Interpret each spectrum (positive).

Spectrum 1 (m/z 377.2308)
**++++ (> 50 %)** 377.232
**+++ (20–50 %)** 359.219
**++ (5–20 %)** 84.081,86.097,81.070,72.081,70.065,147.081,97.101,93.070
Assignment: Low-mass fragments fit 97.101 C7H13+, 93.070 C7H9+, 86.097 C5H12N+, 84.081 C5H10N+, 81.070 C6H9+, 72.081 C4H10N+, 70.065 C4H8N+. tR 259 s.

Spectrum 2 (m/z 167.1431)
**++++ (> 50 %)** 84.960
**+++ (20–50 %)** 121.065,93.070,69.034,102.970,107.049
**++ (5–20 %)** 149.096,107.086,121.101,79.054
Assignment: C11H19O+; most likely C11H18O as [M+H]+. No structure assigned. Some main peaks are unassigned, so the spectrum may be mixed. tR 266 s.

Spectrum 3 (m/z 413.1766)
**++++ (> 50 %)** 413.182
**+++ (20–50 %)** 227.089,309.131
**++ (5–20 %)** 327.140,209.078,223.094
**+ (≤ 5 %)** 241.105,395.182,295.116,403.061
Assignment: No confident match or formula. tR 266 s.

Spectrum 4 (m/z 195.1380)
**++++ (> 50 %)** 136.047,195.138 [C12H19O2+ precursor],93.070 [C7H9+],135.117 [C10H15+ (loss of C2H4O2)],177.127 [C12H17O+ (loss of H2O)],81.070 [C6H9+]
**+++ (20–50 %)** 149.096 [C10H13O+ (loss of C2H6O)],107.085 [C8H11+ (loss of C4H8O2)],71.086 [C5H11+],135.081 [C9H11O+ (loss of C3H8O)]
Assignment: Ion formula C12H19O2+; adduct and structure open. Confidence 1.00. tR 267 s.

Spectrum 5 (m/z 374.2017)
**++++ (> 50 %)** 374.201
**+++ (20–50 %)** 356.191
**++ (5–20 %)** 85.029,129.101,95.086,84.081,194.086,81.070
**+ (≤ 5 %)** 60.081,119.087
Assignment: Neutral losses: H2O to 356.191. Low-mass fragments fit 95.086 C7H11+, 85.029 C4H5O2+, 84.081 C5H10N+, 81.070 C6H9+, 60.081 C3H10N+. tR 272 s.

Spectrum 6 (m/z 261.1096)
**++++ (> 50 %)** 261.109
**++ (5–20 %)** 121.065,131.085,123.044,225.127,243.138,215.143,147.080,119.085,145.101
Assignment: Low-mass fragments fit 145.101 C11H13+, 131.085 C10H11+, 123.044 C7H7O2+, 121.065 C8H9O+, 119.085 C9H11+. tR 274 s.

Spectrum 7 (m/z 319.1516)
**++++ (> 50 %)** 319.151 [C16H24NaO5+ precursor],301.216
**+++ (20–50 %)** 119.085 [C9H11+],283.205,131.086 [C10H11+],93.070 [C7H9+],105.070 [C8H9+],107.086 [C8H11+],133.101 [C10H13+],171.117 [C13H15+]
Assignment: Tentative composition C16H24NaO5+. Another ion of the same compound would help confirm this. Confidence 0.62. tR 274 s.

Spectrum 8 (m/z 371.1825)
**++++ (> 50 %)** 371.182 [C20H28NaO5+ precursor]
**++ (5–20 %)** 189.088 [C10H14NaO2+],190.060 [C9H11NaO3+•],177.052 [C8H10NaO3+]
**+ (≤ 5 %)** 353.171 [C20H26NaO4+ (loss of H2O)],117.031 [C6H6NaO+],191.067 [C9H12NaO3+],152.045,215.104 [C12H16NaO2+],80.024
Assignment: Tentative composition C20H28NaO5+. Confidence 0.74. tR 276 s.

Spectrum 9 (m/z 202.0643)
**++++ (> 50 %)** 202.064 [C7H12N3O2S+ precursor],128.040,141.048 [C6H9N2S+ (loss of CH3NO2)]
**+++ (20–50 %)** 185.038 [C7H9N2O2S+ (loss of NH3)],156.059 [C6H10N3S+ (loss of CH2O2)]
**++ (5–20 %)** 139.033 [C6H7N2S+ (loss of CH5NO2)],129.048 [C5H9N2S+ (loss of C2H3NO2)]
**+ (≤ 5 %)** 114.037 [C5H8NS+ (loss of C2H4N2O2)],157.043 [C6H9N2OS+ (loss of CH3NO)],167.027 [C7H7N2OS+ (loss of H2O + NH3)]
Assignment: Tentatively Ovothiol A, Cn1cnc(S)c1CC(N)C(=O)O (C7H11N3O2S, [M+H]+). Class: Carboxylic acids and derivatives. Confidence 0.54. tR 276 s.
Chance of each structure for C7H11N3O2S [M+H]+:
- Ovothiol A, Cn1cnc(S)c1CC(N)C(=O)O, p=0.54
- Cn1cnc(CC(N)C(=O)O)c1S, p=0.09
- Cn1c(CC(N)C(=O)O)c[nH]c1=S, p=0.05
- none of these, p=0.32

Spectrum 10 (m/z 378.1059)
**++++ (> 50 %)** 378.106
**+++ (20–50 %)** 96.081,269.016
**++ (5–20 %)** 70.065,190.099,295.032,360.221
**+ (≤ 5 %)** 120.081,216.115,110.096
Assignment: Ranked ion formulas (unconfirmed): C13H21N3O8P+ 0.62; C19H25BrNO2+ 0.31. Top candidate: [M+H]+ of C13H20N3O8P. If C13H21N3O8P+: fragment formulas: 295.032 C8H12N2O8P+, 269.016 C6H10N2O8P+, 120.081 C8H10N+, 110.096 C7H12N+, 96.081 C6H10N+, 70.065 C4H8N+. tR 276 s.

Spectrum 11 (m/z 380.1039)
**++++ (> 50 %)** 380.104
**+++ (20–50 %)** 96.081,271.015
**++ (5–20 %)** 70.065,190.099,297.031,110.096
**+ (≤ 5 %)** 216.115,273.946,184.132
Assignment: Low-mass fragments fit 110.096 C7H12N+, 96.081 C6H10N+, 70.065 C4H8N+. Ranked ion formulas (unconfirmed): C21H19NO4P+ 0.13. tR 277 s.

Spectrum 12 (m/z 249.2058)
**++++ (> 50 %)** 107.086 [C8H11+],93.070 [C7H9+],231.174,147.117 [C11H15+],121.101 [C9H13+],79.054 [C6H7+],135.117 [C10H15+],81.070 [C6H9+],71.049 [C4H7O+],95.085 [C7H11+]
Assignment: Tentative composition C13H29O4+. This spectrum alone may not be enough to confirm it. Confidence 0.62. tR 281 s.

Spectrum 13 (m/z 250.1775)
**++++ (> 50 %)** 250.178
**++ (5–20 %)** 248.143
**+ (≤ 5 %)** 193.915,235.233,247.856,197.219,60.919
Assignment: Ion formula C13H25NNaO2+; adduct and structure open. Another ion of the same compound would help confirm this. tR 284 s.

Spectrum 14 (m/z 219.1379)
**++++ (> 50 %)** 95.049 [C6H7O+],141.000
**+++ (20–50 %)** 219.138 [C14H19O2+ precursor],105.045,53.039 [C4H5+],159.117 [C12H15+ (loss of C2H4O2)],201.127 [C14H17O+ (loss of H2O)]
**++ (5–20 %)** 131.086 [C10H11+ (loss of C4H8O2)],91.054 [C7H7+],135.080 [C9H11O+ (loss of C5H8O)]
Assignment: C14H19O2+; most likely C14H20O3 as [M+H-H2O]+. No structure assigned. This scan alone may not settle the call. Confidence 0.79. tR 285 s.

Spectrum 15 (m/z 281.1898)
**++++ (> 50 %)** 281.191 [C20H25O+ precursor],236.237
**+++ (20–50 %)** 225.128 [C16H17O+ (loss of C4H8)]
**++ (5–20 %)** 211.112 [C15H15O+ (loss of C5H10)],183.117 [C14H15+ (loss of C6H10O)],197.132 [C15H17+ (loss of C5H8O)],263.179 [C20H23+ (loss of H2O)],183.080 [C13H11O+ (loss of C7H14)],197.095 [C14H13O+ (loss of C6H12)],169.101 [C13H13+]
Assignment: Tentative composition C20H25O+. Confidence 0.80. tR 286 s.

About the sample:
Source given for the study: environmental samples
MS platform: Q Exactive
Preparation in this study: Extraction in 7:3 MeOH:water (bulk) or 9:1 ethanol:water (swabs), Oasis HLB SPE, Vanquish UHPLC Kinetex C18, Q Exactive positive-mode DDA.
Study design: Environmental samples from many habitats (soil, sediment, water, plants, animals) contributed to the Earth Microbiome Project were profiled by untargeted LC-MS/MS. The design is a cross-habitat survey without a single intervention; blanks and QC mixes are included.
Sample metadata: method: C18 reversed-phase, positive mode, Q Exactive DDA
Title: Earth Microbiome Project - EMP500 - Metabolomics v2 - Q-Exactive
